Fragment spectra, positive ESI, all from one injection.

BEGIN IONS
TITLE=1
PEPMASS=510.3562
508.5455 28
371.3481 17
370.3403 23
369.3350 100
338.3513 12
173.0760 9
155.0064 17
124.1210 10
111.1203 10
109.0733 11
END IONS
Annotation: Ion formula C25H53NO7P+; adduct and structure open. It comes off at 483 s.

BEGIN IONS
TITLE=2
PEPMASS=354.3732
354.3740 100 C23H48NO+ precursor
285.2964 13
284.2955 81 C18H38NO+
214.2145 8
158.1540 10 C9H20NO+
125.0922 9
115.0576 10
102.0888 13
97.0969 8
91.0543 9
END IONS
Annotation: Ion C23H48NO+, likely [M+H]+ of C23H47NO; structure open. Class: Fatty Acyls. It comes off at 627 s.

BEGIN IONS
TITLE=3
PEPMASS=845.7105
845.7091 12 C48H98N2O7P+ precursor
843.7294 6
684.6355 7
662.6082 9 C42H80NO4+
661.6104 8
494.5609 12
204.0867 6
185.0771 8
184.0727 100
176.8410 5
END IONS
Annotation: Tentatively the lipid PC O-40:2 (C48H94NO7P, [M+NH4]+). It comes off at 533 s.

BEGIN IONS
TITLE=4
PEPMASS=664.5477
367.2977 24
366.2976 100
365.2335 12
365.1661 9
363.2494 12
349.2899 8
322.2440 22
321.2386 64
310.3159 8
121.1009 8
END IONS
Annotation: Ion formula probably C40H74NO6+. This scan alone may not settle the call. It comes off at 467 s.

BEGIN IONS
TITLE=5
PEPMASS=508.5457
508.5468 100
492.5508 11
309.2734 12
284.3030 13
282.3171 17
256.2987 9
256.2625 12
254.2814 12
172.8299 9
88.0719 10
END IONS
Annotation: Ion formula probably C34H70NO+. It comes off at 538 s.

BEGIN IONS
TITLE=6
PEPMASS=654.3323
638.3066 53
637.3036 67 C33H51O8P2+
582.2462 32
581.2448 100 C29H43O8P2+
526.1854 28 C25H36O8P2+•
525.1752 51
393.0864 34 C15H23O8P2+
267.1237 43 C14H19O5+
264.2668 59 C18H34N+
252.2675 37 C17H34N+
END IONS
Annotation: Ion formula probably C33H54NO8P2+. The call may need more than this one scan. It comes off at 513 s.

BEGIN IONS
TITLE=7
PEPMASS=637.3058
637.3051 26 C33H51O8P2+ precursor
582.2476 33
581.2442 100 C29H43O8P2+
526.1808 16
525.1830 32 C25H35O8P2+
393.0877 34 C15H23O8P2+
338.0235 11 C18H12O3P2+•
337.0254 27
239.0442 10 C4H17O7P2+
147.1146 13
END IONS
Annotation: Ion formula probably C33H51O8P2+. It comes off at 517 s.
Candidates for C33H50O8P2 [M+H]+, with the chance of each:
- CC(C)(C)c1ccc(OP2(=O)OCC3(CO2)COP(=O)(Oc2ccc(C(C)(C)C)cc2C(C)(C)C)OC3)c(C(C)(C)C)c1 0.47
- other 0.53

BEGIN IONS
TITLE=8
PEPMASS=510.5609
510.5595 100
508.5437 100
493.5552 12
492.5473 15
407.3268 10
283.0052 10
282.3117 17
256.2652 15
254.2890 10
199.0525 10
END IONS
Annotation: Ion formula probably C34H72NO+. It comes off at 531 s.

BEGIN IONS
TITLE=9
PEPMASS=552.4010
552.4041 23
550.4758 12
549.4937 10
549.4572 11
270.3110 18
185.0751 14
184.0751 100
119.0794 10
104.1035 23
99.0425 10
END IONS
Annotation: Tentatively the lipid LPC 20:0 or its isomer PC O-20:0 (C28H58NO7P, [M+H]+). It comes off at 495 s.

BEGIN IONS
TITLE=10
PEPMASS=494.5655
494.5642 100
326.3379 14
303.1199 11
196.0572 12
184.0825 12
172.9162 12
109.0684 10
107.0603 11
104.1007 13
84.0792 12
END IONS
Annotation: Ion formula probably C34H72N+. This scan alone may not settle the call. Much of the strong signal is not assigned to this ion. It comes off at 474 s.

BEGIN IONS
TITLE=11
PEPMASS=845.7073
845.7099 14 C48H98N2O7P+ precursor
685.6504 7
661.6114 10
494.5672 10 C34H72N+
482.5369 6
466.5302 7
282.2693 7
204.0883 8
185.0753 10
184.0717 100
END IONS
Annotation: Tentatively the lipid PC O-40:2 (C48H94NO7P, [M+NH4]+). It comes off at 565 s.

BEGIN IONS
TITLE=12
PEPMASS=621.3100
510.1891 29
509.1841 100 C25H35O7P2+
453.1201 52 C21H27O7P2+
335.1751 23
282.2766 23
279.1145 62 C15H20O3P+
265.2724 23
264.2678 78
241.0616 36 C11H14O4P+
223.0499 96 C4H17O6P2+
END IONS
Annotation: Ion C33H51O7P2+, likely [M+H]+ of C33H50O7P2; structure open. This scan alone may not settle the call. It comes off at 585 s.
Candidates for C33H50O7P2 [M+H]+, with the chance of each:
- CC(C)(C)c1ccc(OP2OCC3(CO2)COP(=O)(Oc2ccc(C(C)(C)C)cc2C(C)(C)C)OC3)c(C(C)(C)C)c1 0.12
- other 0.88

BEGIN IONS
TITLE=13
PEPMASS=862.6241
844.6190 31 C46H86NO12+
538.5167 19 C34H68NO3+
522.5161 13
521.5092 51
520.5080 100 C34H66NO2+
502.4942 26
282.2808 15
265.2727 19
264.2686 59 C18H34N+
184.0718 23
END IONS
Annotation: Tentatively the lipid Hex2Cer 34:1;O2 (C46H87NO13, [M+H]+). It comes off at 634 s.

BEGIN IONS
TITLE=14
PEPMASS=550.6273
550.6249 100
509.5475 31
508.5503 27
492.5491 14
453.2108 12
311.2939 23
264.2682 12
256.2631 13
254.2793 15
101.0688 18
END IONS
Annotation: Ion formula probably C38H80N+. This scan alone may not settle the call. Much of the strong signal is not assigned to this ion. It comes off at 591 s.

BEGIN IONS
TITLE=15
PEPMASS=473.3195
418.2634 11 C25H39O3P+•
417.2536 8 C25H38O3P+
362.1975 20
361.1941 100 C21H30O3P+
307.1343 5
306.1362 12
305.1321 56
263.2134 6
249.0667 44 C13H14O3P+
101.0111 5
END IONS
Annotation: Ion C29H46O3P+, likely [M+H]+ of C29H45O3P; structure open. Class: Benzene and substituted derivatives. It comes off at 597 s.
Candidates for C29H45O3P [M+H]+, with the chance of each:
- CC(C)(C)c1ccc(OP(C)(=O)Oc2ccc(C(C)(C)C)cc2C(C)(C)C)c(C(C)(C)C)c1 0.25
- bis(2,4-ditert-butylphenyl) methyl phosphite, COP(Oc1ccc(C(C)(C)C)cc1C(C)(C)C)Oc1ccc(C(C)(C)C)cc1C(C)(C)C 0.14
- Cc1cc(C(C)(C)C)c(OP(O)Oc2ccc(C(C)(C)C)cc2C(C)(C)C)c(C(C)(C)C)c1 0.11
- other 0.50

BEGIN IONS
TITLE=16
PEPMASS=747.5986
606.5536 12
605.5485 23
604.5435 9 C35H75NO4P+
339.2889 7 C21H39O3+
264.2680 6 C18H34N+
186.0760 6
185.0762 6
184.0726 100
138.0525 6
124.9996 6 C2H6O4P+
END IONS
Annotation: Ion C41H84N2O7P+, likely [M+H]+ of C41H83N2O7P; structure open. It comes off at 496 s.

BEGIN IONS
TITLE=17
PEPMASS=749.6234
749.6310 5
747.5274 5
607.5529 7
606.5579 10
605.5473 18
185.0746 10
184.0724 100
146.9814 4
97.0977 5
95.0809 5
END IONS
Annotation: Tentatively the lipid PC O-34:0 (C42H86NO7P, [M+H]+). What was isolated is the M+1 isotope of that ion. It comes off at 576 s.

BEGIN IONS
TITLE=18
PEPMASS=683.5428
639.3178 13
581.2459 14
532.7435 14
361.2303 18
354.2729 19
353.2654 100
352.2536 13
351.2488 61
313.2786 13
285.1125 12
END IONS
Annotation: Ion formula probably C38H76NaO8+. This scan alone may not settle the call. It comes off at 512 s.

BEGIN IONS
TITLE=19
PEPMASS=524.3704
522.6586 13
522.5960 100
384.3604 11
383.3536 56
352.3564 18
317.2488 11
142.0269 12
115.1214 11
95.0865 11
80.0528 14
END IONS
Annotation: Ion formula probably C26H55NO7P+. It comes off at 506 s.

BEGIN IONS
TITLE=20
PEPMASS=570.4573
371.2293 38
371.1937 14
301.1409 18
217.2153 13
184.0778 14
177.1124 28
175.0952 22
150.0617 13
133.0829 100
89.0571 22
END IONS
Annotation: Ion formula probably C29H64NO9+. Much of the strong signal is not assigned to this ion. It comes off at 479 s.

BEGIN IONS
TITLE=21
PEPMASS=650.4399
650.4484 18
581.2465 13
355.1850 12
349.2400 12 C24H31NO+•
322.2495 12 C16H37NO3P+
321.2365 12
282.2812 11
264.2694 20 C18H34N+
185.0738 16
184.0726 100
END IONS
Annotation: Likely the lipid PC 25:1;O (C33H64NO9P, [M+H]+). It comes off at 471 s.

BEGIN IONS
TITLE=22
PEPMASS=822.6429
822.6437 34 C48H89NO7P+ precursor
510.5616 9 C34H72NO+
264.2692 11 C18H34N+
252.2670 11 C17H34N+
204.0858 20
202.0561 9
186.0823 11
185.0735 12
184.0720 100
124.9977 9
END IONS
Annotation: Likely the lipid PC O-40:5 (C48H88NO7P, [M+H]+). This scan alone may not settle the call. It comes off at 543 s.

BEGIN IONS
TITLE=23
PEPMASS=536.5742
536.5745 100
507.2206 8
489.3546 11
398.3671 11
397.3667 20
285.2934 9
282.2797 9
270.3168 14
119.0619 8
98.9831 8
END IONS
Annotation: Ion formula probably C36H74NO+. This scan alone may not settle the call. It comes off at 547 s.

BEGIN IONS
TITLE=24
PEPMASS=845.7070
845.7001 13 C48H98N2O7P+ precursor
666.6411 7 C42H84NO4+
662.6093 8 C42H80NO4+
533.3504 6
532.3363 12
490.3604 6
206.0798 6 C11H12NO3+
185.0705 11 C11H9N2O+
184.0725 100
159.1016 7 C8H15O3+
END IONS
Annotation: Ion formula probably C48H98N2O7P+. This scan alone may not settle the call. It comes off at 487 s.

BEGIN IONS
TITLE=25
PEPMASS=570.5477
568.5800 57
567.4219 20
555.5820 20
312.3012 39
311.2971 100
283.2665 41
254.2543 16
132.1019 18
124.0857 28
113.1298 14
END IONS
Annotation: Unassigned. It comes off at 623 s.

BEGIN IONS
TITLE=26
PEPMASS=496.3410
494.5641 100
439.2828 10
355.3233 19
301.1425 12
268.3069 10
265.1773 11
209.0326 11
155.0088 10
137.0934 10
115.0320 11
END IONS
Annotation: Ion formula probably C24H51NO7P+. This scan alone may not settle the call. It comes off at 470 s.

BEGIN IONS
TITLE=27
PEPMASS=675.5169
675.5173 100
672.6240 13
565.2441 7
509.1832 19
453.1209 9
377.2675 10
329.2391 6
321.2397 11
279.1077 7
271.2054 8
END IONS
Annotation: Ion formula probably C39H72NaO7+. Another ion of the same compound would help confirm this. It comes off at 588 s.

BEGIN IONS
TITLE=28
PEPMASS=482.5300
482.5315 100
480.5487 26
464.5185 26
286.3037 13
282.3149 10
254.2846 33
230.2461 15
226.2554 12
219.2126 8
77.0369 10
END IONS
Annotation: Ion formula C32H68NO+; adduct and structure open. This scan alone may not settle the call. It comes off at 555 s.

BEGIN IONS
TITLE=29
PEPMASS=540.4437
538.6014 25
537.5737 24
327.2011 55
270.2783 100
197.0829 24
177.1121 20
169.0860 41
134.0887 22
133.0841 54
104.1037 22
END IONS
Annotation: Ion formula probably C28H62NO8+. This scan alone may not settle the call. Much of the strong signal is not assigned to this ion. It comes off at 506 s.

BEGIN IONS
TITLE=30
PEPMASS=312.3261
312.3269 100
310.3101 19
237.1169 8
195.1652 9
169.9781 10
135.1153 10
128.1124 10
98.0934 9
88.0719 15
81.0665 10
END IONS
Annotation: Ion formula probably C20H42NO+. It comes off at 575 s.

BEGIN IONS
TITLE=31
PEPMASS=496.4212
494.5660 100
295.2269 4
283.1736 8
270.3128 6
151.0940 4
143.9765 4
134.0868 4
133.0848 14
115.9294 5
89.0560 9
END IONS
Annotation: Ion formula probably C26H58NO7+. Much of the strong signal is not assigned to this ion. It comes off at 508 s.

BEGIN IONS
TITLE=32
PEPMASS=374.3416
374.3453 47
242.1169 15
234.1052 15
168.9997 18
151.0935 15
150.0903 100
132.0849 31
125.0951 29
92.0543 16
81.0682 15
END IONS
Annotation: Ion formula probably C25H44NO+. Much of the strong signal is not assigned to this ion. It comes off at 614 s.

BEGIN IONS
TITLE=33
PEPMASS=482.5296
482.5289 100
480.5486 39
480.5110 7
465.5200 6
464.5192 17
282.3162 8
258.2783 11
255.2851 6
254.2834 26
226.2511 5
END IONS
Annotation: Ion formula C32H68NO+; adduct and structure open. This scan alone may not settle the call. It comes off at 586 s.

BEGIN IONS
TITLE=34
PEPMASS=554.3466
449.3039 20 C23H46O6P+
382.3357 30
381.1859 17
370.3429 37
369.3357 100 C23H45O3+
301.1385 17
184.0717 53
173.0211 25 C3H10O6P+
104.1044 39
98.9818 21
END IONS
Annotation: Ion formula probably C26H53NO9P+. Class: Glycerophospholipids. It comes off at 485 s.

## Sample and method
Source given for the study: Pseudomonas aeruginosa group
Mass spectrometer: maXis
Material: sputum culture in artificial CF medium
Health: cystic fibrosis
Setting: pH 5
Dataset: WinCF pH Experiments
